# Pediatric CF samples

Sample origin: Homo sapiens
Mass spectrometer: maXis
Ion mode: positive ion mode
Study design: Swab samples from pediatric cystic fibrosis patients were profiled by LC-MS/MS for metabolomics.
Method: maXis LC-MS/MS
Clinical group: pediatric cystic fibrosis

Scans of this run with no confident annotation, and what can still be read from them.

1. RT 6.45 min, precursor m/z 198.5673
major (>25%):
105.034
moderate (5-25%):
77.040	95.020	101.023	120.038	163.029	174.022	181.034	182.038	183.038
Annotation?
No confident formula. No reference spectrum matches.

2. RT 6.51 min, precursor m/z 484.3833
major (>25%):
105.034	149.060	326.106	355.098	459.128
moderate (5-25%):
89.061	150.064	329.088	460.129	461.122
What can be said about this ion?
Tentative composition C24H54NO8+. This spectrum alone may not be enough to confirm it. Some main peaks are unassigned, so the spectrum may be mixed.

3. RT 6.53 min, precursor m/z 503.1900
major (>25%):
105.034 [C7H5O+]	149.059 [C9H9O2+]
moderate (5-25%):
150.063
minor (<5%):
99.046	106.037	163.072	193.086	233.078	282.081
Which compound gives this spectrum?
Ion C26H31O10+, likely [M+H]+ of C26H30O10; structure open. This scan alone may not settle the call. Estimated probability 0.73.
Possible structures for C26H30O10 [M+H]+ (probability): O=C(CCC(=O)OCCOCCOC(=O)c1ccccc1)OCCOCCOC(=O)c1ccccc1 (in silico): 0.11 | none of these: 0.89

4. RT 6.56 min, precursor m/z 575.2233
major (>25%):
261.108 [C13H18NaO4+]	337.104 [C18H18NaO5+]
moderate (5-25%):
338.104	365.134 [C20H22NaO5+]
minor (<5%):
131.084	149.060	262.111	296.156	353.084	366.132
What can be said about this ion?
Tentative composition C31H36NaO9+. Estimated probability 0.60.

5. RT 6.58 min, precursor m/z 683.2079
major (>25%):
233.079 [C13H13O4+]	337.103 [C18H18NaO5+]	338.106	353.098 [C18H18NaO6+]	365.133 [C20H22NaO5+]	366.137
moderate (5-25%):
234.077	367.138	387.078	405.084
Best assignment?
Ion C36H36NaO12+, likely [2M+Na]+ of C18H18O6; structure open. This ion alone may not settle the call. Estimated probability 0.74.

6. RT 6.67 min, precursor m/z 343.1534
major (>25%):
105.033 [C7H5O+]	163.076 [C10H11O2+ (loss of C10H12O3)]
moderate (5-25%):
91.052	105.069 [C8H9+]	106.040	119.050	149.058	166.096	233.033	255.103
What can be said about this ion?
Tentatively Di(propylene glycol) dibenzoate, CC(COCC(C)OC(=O)c1ccccc1)OC(=O)c1ccccc1 or a related isomer (C20H22O5, [M+H]+). Estimated probability 0.57.
Possible structures for C20H22O5 [M+H]+ (probability): Di(propylene glycol) dibenzoate, CC(COCC(C)OC(=O)c1ccccc1)OC(=O)c1ccccc1: 0.18 | 2-(2-benzoyloxypropoxy)propyl benzoate, CC(COC(=O)c1ccccc1)OCC(C)OC(=O)c1ccccc1: 0.08 | 3-(3-benzoyloxypropoxy)propyl benzoate, O=C(OCCCOCCCOC(=O)c1ccccc1)c1ccccc1: 0.06 | none of these: 0.68

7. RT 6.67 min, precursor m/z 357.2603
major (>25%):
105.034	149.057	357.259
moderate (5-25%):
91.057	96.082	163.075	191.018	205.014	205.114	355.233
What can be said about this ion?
No confident formula. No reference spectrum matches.

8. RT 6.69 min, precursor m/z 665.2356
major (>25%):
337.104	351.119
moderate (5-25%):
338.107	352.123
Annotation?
Candidate ion formulas, none certain: C25H42N2NaO17+, score 0.13. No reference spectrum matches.

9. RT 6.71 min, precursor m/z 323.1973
major (>25%):
109.004 [C2H6O3P+]	137.000 [C3H6O4P+ (loss of C12H26O)]
moderate (5-25%):
155.009 [C3H8O5P+ (loss of C12H24)]
minor (<5%):
98.984
Best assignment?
Ion C15H32O5P+, likely [M+H]+ of C15H31O5P; structure open. Class: Organic phosphonic acids and derivatives. Estimated probability 0.79.
Possible structures for C15H31O5P [M+H]+ (probability): butyl 3-dibutoxyphosphorylpropanoate, CCCCOC(=O)CCP(=O)(OCCCC)OCCCC: 0.49 | none of these: 0.51

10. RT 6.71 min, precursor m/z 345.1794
major (>25%):
105.034 [C7H5O+]	119.049 [C8H7O+]	149.059 [C9H9O2+ (loss of C6H22NaO3P)]	163.075 [C10H11O2+ (loss of C5H20NaO3P)]
moderate (5-25%):
91.054 [C7H7+]	106.038	120.053	164.079	345.181 [precursor]
minor (<5%):
105.057
Which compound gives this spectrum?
Ion C15H31NaO5P+, likely [M+Na]+ of C15H31O5P; structure open. Class: Organic phosphonic acids and derivatives. This ion alone may not settle the call. Estimated probability 0.74.

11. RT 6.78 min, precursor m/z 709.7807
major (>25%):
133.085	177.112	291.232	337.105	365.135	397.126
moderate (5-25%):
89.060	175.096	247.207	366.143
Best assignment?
Small ions: 89.060 C4H9O2+. Often a marker: 89.060 (polyethylene glycol unit); isomers are possible. No confident formula. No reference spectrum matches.

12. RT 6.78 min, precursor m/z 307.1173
major (>25%):
165.091 [C10H13O2+ (loss of C6H6O4)]
moderate (5-25%):
91.057	92.055	107.087	123.038	133.084	165.133	193.053	197.047	205.132
Identity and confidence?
Tentative composition C16H19O6+. Estimated probability 0.83.

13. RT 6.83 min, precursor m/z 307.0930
major (>25%):
105.034 [C7H5O+]
moderate (5-25%):
84.962	91.054 [C7H7+]	97.100	106.040	109.029 [C6H5O2+ (loss of C11H11NaO2)]	165.088	177.088	193.126	245.078
What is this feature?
Ion C17H16NaO4+, likely [M+Na]+ of C17H16O4; structure open. Estimated probability 0.71.
Possible structures for C17H16O4 [M+Na]+ (probability): CC(COC(=O)c1ccccc1)OC(=O)c1ccccc1: 0.39 | none of these: 0.61

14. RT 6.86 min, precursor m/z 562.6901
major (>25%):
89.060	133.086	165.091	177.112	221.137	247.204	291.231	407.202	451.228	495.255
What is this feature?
Small ions: 165.091 C10H13O2+, 133.086 C6H13O3+, 89.060 C4H9O2+. Often a marker: 133.086 (polyethylene glycol unit), 89.060 (polyethylene glycol unit); isomers are possible. No confident formula. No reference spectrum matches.

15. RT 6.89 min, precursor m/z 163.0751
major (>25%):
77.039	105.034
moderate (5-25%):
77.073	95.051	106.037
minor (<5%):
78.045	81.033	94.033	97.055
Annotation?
Ion formula C10H11O2+; adduct and structure open. This scan alone may not settle the call.

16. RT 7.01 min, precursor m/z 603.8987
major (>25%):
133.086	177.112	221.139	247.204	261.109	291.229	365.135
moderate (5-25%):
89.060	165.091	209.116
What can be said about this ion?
Small ions: 165.091 C10H13O2+, 133.086 C6H13O3+, 89.060 C4H9O2+. Often a marker: 133.086 (polyethylene glycol unit), 89.060 (polyethylene glycol unit); isomers are possible. No confident formula. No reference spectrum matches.

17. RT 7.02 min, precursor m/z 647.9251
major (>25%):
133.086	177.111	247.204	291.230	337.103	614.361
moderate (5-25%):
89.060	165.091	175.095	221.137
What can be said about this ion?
Small ions: 133.086 C6H13O3+, 89.060 C4H9O2+. Often a marker: 133.086 (polyethylene glycol unit), 89.060 (polyethylene glycol unit); isomers are possible. No confident formula. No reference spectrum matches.

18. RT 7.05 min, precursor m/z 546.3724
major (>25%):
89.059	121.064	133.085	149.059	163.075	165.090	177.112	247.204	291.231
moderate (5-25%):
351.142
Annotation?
Small ions: 89.059 C4H9O2+. Often a marker: 89.059 (polyethylene glycol unit); isomers are possible. Candidate ion formulas, none certain: C27H52N3O8+, score 0.11. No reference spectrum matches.

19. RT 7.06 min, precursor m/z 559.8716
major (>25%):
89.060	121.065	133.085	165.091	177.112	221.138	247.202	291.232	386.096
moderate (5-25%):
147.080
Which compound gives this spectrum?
Small ions: 165.091 C10H13O2+. No confident formula. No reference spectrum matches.

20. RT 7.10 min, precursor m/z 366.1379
major (>25%):
105.034 [C7H5O+]	366.139 [precursor]
moderate (5-25%):
106.036	163.076 [C10H11O2+]	216.026	223.017	243.097	244.100
minor (<5%):
160.988	219.023
Which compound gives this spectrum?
Tentative composition C14H24NO10+. May be an in-source fragment. Estimated probability 0.61.

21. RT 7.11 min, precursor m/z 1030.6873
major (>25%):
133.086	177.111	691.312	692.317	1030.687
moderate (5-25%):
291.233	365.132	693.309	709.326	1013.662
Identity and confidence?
Tentative composition C51H100NO19+.

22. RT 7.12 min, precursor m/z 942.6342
major (>25%):
133.085 [C6H13O3+]	177.112 [C8H17O4+]	942.633 [precursor]
moderate (5-25%):
131.070 [C6H11O3+]	175.097	247.205 [C17H27O+]	291.233	365.133 [C29H17+]	925.604 [C47H89O17+ (loss of NH3)]	926.609
What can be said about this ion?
Tentative composition C47H92NO17+. Estimated probability 0.51.
Possible structures for C47H88O17 [M+NH4]+ (probability): CCCCCCCCCc1ccc(OCCOCCOCCOCCOCCOCCOCCOCCOCCOCCOCCOCCOCCOCCOCCOCCO)cc1: 0.37 | none of these: 0.63

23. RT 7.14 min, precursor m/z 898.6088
major (>25%):
133.086 [C6H13O3+]	291.232 [C19H31O2+]	898.609 [precursor]
moderate (5-25%):
131.070 [C6H11O3+]	175.095 [C8H15O4+]	177.112 [C8H17O4+]	247.205 [C17H27O+]	335.256 [C21H35O3+]	881.579 [C45H85O16+ (loss of NH3)]	882.582
Best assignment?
[M+NH4]+ of C45H84O16; best candidate, uncertain: CCCCCCCCCc1ccc(OCCOCCOCCOCCOCCOCCOCCOCCOCCOCCOCCOCCOCCOCCOCCO)cc1. This scan alone may not settle the call. Estimated probability 0.62.
Possible structures for C45H84O16 [M+NH4]+ (probability): CCCCCCCCCc1ccc(OCCOCCOCCOCCOCCOCCOCCOCCOCCOCCOCCOCCOCCOCCOCCO)cc1: 0.62 | none of these: 0.38

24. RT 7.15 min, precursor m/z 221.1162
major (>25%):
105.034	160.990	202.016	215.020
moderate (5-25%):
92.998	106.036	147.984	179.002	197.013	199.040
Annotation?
Ion C13H17O3+, likely [M+H]+ of C13H16O3; structure open. Some main peaks are unassigned, so the spectrum may be mixed.

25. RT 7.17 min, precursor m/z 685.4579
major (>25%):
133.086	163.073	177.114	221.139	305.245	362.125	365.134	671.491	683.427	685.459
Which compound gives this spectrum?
Small ions: 133.086 C6H13O3+. Often a marker: 133.086 (polyethylene glycol unit); isomers are possible. No confident formula. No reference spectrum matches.

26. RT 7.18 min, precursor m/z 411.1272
major (>25%):
105.034 [C7H5O+]	163.074 [C10H11O2+]
moderate (5-25%):
91.053 [C7H7+]	106.037	199.148 [C15H19+]	200.048	239.072	353.205	384.144	401.119
What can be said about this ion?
Tentative composition C19H23O10+. Estimated probability 0.51.

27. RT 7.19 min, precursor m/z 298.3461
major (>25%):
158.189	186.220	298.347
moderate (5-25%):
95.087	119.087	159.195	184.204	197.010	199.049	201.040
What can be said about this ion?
Tentative composition C20H44N+.

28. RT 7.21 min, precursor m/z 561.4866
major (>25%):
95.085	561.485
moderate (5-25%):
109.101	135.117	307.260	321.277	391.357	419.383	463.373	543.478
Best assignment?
Tentative composition C36H65O4+.

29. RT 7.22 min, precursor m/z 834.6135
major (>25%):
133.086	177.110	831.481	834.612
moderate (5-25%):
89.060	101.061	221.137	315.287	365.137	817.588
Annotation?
Tentative composition C41H88NO15+. This scan alone may not settle the call.

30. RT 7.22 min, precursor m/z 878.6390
major (>25%):
133.085 [C6H13O3+]	177.111 [C8H17O4+]	221.135	271.262 [C17H35O2+]	861.618	878.637 [precursor]
moderate (5-25%):
183.207	365.136	875.523	876.514
What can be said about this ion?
Ion C43H92NO16+, likely [M+NH4]+ of C43H88O16; structure open. This scan alone may not settle the call. Estimated probability 0.70.
Possible structures for C43H88O16 [M+NH4]+ (probability): CCCCCCCCCCCCCOCCOCCOCCOCCOCCOCCOCCOCCOCCOCCOCCOCCOCCOCCOCCO: 0.24 | CC(C)CCCCCCCCCCOCCOCCOCCOCCOCCOCCOCCOCCOCCOCCOCCOCCOCCOCCOCCO: 0.03 | none of these: 0.73
